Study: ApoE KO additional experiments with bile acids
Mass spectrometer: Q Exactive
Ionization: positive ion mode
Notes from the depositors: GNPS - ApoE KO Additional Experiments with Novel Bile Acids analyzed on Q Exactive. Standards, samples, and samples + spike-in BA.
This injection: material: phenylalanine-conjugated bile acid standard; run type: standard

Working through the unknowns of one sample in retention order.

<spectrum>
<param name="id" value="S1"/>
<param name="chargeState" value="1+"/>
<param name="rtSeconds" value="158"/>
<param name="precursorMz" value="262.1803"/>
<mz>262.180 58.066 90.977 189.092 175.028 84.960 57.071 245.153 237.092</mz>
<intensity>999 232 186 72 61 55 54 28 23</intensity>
<assignment>"C16H24NO2+ precursor" "C3H8N+" "" "C12H13O2+ loss of C4H11N" "" "" "C4H9+" "C16H21O2+ loss of NH3" ""</assignment>
</spectrum>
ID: Tentative composition C16H24NO2+. The call may need more than this one scan. (p = 0.75)

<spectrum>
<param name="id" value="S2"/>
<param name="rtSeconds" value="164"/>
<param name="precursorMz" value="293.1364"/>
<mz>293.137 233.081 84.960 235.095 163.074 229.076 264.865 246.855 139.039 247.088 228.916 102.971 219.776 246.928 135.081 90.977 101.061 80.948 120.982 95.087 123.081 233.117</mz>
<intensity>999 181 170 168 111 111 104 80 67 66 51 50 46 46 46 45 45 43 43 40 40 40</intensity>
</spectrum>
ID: Tentative composition C14H22NaO5+. The call may need more than this one scan.

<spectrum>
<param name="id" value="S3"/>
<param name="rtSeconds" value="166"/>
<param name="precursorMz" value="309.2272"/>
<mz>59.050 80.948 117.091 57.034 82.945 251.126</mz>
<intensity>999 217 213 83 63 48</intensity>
<assignment>"C3H7O+" "" "C6H13O2+" "C3H5O+" "" ""</assignment>
</spectrum>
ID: Ion C15H33O6+, likely [M+H]+ of C15H32O6; structure open. (p = 0.89).
Candidates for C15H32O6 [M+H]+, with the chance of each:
  0.30 PPG (5), CC(O)COC(C)COC(C)COC(C)COC(C)CO
  0.05 CC(O)COCC(C)OC(C)COCC(C)OC(C)CO
  0.03 CC(O)COC(C)COCC(C)OCC(C)OCC(C)O
  0.62 not listed

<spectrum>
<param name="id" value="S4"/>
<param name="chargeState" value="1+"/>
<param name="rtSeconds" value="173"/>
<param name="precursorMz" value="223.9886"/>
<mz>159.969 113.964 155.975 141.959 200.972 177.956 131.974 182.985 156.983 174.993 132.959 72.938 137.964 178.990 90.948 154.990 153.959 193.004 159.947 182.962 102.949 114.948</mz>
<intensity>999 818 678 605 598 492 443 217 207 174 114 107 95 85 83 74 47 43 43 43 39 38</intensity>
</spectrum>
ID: Reads as inorganic or metal-containing ion. (p = 0.80)

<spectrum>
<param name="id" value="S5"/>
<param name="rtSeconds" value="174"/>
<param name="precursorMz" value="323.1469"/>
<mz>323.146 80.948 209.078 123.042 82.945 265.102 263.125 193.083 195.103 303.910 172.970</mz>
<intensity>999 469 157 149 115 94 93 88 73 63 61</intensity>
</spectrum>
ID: Tentative composition C15H24NaO6+. The call may need more than this one scan.

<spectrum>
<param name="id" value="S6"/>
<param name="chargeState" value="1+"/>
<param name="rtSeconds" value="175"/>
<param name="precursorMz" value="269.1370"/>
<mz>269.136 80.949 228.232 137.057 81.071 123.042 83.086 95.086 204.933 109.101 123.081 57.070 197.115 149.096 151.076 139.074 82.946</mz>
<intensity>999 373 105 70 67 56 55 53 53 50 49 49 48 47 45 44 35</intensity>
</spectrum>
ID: Fragments with one fitting formula: 123.081 C8H11O+, 109.101 C8H13+, 95.086 C7H11+, 83.086 C6H11+, 81.071 C6H9+, 57.070 C4H9+. No formula scored well. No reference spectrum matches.

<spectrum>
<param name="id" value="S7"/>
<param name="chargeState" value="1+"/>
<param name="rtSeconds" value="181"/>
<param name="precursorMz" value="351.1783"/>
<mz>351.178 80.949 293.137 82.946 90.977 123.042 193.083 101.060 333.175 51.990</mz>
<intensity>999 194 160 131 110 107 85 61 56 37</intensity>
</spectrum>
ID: Tentative composition C17H28NaO6+. The call may need more than this one scan.

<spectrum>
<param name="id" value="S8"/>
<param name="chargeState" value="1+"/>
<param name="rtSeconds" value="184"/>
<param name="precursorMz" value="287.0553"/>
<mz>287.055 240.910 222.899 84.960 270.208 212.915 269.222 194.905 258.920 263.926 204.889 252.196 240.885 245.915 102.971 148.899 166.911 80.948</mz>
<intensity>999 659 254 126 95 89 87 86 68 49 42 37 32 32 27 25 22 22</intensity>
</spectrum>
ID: Reads as inorganic or metal-containing ion. (p = 0.80)
